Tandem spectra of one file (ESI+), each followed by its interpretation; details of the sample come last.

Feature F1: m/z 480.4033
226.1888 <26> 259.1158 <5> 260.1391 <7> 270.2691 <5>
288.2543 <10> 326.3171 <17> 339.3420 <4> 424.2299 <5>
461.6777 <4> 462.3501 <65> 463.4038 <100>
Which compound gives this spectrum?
Ion formula probably C29H54NO4+. A better scan would help confirm this. It comes off at 24.8 min.
Peak formulas, by exact mass: 288.2543 C16H34NO3+ | 463.4038 C29H53NO3+•

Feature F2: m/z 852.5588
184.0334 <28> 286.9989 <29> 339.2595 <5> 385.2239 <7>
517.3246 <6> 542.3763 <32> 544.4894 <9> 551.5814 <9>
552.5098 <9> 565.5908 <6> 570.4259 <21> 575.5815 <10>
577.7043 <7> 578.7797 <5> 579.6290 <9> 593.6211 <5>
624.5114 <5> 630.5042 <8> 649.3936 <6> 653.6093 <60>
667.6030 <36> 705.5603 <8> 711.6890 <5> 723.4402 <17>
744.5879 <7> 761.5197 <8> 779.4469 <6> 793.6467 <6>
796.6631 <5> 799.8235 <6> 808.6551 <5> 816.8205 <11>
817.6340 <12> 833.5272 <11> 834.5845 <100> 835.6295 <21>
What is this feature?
Ion formula probably C43H83NO13P+. A better scan would help confirm this. It comes off at 24.3 min.

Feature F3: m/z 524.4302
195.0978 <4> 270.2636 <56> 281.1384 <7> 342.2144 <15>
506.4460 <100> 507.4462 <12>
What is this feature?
Ion formula probably C31H58NO5+. A better scan would help confirm this. Much of the strong signal is not assigned to this ion. It comes off at 24.9 min.

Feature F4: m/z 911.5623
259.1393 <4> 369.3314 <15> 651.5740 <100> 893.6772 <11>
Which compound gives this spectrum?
Ion formula probably C49H84O13P+. A better scan would help confirm this. It comes off at 24.9 min.

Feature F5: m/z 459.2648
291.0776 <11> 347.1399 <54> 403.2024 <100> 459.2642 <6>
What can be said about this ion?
Ion formula probably C27H40O4P+. It comes off at 25.1 min.
Peak formulas, by exact mass: 291.0776 C15H16O4P+ | 347.1399 C19H24O4P+ | 403.2024 C23H32O4P+ (loss of C4H8) | 459.2642 C27H40O4P+ precursor

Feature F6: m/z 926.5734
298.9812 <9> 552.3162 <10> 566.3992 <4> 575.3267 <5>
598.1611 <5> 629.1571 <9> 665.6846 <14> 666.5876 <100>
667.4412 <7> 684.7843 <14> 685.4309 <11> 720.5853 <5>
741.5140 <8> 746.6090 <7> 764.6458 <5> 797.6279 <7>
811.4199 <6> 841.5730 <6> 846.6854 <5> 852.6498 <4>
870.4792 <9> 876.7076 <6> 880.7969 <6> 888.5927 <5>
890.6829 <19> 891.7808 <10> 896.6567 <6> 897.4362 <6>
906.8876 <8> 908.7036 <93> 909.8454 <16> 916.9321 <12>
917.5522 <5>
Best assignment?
Ion formula probably C49H85NO13P+. A better scan would help confirm this. Much of the strong signal is not assigned to this ion. It comes off at 24.3 min.

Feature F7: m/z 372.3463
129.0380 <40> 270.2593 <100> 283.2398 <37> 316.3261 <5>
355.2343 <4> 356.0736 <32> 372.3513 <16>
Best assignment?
Ion formula probably C22H46NO3+. A better scan would help confirm this. Much of the strong signal is not assigned to this ion. It comes off at 24.6 min.

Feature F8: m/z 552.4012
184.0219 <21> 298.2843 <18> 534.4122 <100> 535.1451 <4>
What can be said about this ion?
The ion is C28H59NO7P+. A better scan would help confirm this. Much of the strong signal is not assigned to this ion. It comes off at 25.0 min.

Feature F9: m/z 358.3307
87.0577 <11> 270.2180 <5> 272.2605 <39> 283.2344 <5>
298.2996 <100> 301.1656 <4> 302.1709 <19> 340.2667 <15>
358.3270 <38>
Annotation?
Ion formula probably C21H44NO3+. A better scan would help confirm this. Much of the strong signal is not assigned to this ion. It comes off at 24.7 min.

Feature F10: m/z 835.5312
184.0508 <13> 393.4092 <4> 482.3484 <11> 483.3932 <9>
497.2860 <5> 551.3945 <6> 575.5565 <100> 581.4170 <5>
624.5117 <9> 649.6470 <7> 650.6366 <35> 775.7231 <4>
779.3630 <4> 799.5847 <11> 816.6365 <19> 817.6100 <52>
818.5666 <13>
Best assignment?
Ion formula probably C43H80O13P+. A better scan would help confirm this. Much of the strong signal is not assigned to this ion. It comes off at 24.4 min.

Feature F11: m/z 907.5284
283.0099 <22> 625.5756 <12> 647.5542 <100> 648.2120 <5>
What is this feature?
Likely the lipid PI 40:8 (C49H79O13P, [M+H]+). A better scan would help confirm this. It comes off at 24.8 min.

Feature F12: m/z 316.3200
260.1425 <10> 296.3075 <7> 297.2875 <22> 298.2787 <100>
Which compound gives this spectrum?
The ion is C19H42NO2+. A better scan would help confirm this. Much of the strong signal is not assigned to this ion. It comes off at 25.0 min.

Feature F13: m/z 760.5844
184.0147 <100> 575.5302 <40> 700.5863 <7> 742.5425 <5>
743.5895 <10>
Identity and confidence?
Ion formula probably C42H83NO8P+. A better scan would help confirm this. It comes off at 24.9 min.
Peak formulas, by exact mass: 184.0147 C7H7NO3P+

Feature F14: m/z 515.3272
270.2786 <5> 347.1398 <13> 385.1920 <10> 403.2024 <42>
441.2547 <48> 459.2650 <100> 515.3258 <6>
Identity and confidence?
Ion formula probably C31H48O4P+. It comes off at 24.4 min.
Peak formulas, by exact mass: 347.1398 C19H24O4P+ | 385.1920 C23H30O3P+ | 403.2024 C23H32O4P+ | 441.2547 C27H38O3P+ (loss of C4H10O) | 459.2650 C27H40O4P+ (loss of C4H8) | 515.3258 C31H48O4P+ precursor

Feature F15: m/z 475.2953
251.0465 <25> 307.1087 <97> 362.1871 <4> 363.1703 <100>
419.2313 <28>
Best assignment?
Ion formula probably C28H44O4P+. This spectrum alone may not be enough to confirm it. It comes off at 24.7 min.
Peak formulas, by exact mass: 251.0465 C12H12O4P+ | 307.1087 C16H20O4P+ | 363.1703 C20H28O4P+
Chance of each structure for C28H43O4P [M+H]+: bis(2,4-ditert-butylphenyl) hydrogen phosphate, CC(C)(C)c1ccc(OP(=O)(O)Oc2ccc(C(C)(C)C)cc2C(C)(C)C)c(C(C)(C)C)c1: 0.19 | bis(3,5-ditert-butyl-4-hydroxyphenyl)phosphinic acid, CC(C)(C)c1cc(P(=O)(O)c2cc(C(C)(C)C)c(O)c(C(C)(C)C)c2)cc(C(C)(C)C)c1O: 0.03 | CC(C)(C)c1cc(-c2cc(C(C)(C)C)cc(C(C)(C)C)c2OP(O)O)c(O)c(C(C)(C)C)c1: 0.03 | bis(3,5-ditert-butylphenyl) hydrogen phosphate, CC(C)(C)c1cc(OP(=O)(O)Oc2cc(C(C)(C)C)cc(C(C)(C)C)c2)cc(C(C)(C)C)c1: 0.03 | other: 0.72

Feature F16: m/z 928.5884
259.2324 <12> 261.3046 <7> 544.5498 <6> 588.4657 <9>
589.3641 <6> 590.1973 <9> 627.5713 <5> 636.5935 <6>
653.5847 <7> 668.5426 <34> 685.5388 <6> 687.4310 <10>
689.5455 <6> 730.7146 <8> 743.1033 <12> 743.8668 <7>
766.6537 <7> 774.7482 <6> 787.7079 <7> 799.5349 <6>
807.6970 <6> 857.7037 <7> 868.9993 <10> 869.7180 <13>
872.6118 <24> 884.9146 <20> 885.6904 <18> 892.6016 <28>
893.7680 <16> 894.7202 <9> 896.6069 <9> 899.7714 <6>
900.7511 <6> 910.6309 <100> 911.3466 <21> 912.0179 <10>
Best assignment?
Ion formula probably C49H87NO13P+. Much of the strong signal is not assigned to this ion. It comes off at 24.8 min.

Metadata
Organism or sample type: Homo sapiens
Acquired on: LTQ Orbitrap Velos
Preparation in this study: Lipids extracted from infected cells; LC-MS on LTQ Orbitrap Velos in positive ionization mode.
Sample metadata: method: lipidomics, positive ionization, LTQ Orbitrap Velos; strain: 2B4; dose: MOI 5; time: 60 h post-infection; treatment: mock infection; material: cells
Title: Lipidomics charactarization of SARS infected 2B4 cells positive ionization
Keywords: proteomics
Repository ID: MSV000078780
